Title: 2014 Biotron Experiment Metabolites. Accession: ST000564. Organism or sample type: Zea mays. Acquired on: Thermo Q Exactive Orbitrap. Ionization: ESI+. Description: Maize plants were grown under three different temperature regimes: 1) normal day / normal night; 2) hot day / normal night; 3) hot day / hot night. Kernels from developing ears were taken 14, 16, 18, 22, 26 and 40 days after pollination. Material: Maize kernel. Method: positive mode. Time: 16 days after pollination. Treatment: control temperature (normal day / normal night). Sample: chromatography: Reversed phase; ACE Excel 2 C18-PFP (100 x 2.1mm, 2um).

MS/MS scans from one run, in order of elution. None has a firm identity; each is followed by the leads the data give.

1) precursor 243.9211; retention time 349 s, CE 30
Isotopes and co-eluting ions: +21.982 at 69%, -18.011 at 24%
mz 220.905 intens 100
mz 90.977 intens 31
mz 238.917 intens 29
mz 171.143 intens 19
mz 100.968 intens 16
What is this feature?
Reads as inorganic or metal-containing ion.

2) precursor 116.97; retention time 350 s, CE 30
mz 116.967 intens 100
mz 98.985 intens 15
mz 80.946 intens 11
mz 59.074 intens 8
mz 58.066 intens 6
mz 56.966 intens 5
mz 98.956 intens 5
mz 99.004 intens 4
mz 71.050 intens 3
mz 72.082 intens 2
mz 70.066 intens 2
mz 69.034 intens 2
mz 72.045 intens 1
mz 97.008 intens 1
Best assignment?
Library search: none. No confident formula. The spectrum may be mixed.

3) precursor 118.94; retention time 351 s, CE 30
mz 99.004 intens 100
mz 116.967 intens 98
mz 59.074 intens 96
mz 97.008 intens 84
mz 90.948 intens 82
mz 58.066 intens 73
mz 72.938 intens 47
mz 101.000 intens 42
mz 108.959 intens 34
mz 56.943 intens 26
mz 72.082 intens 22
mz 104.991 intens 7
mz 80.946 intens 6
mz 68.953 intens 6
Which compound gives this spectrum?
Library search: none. No confident formula.
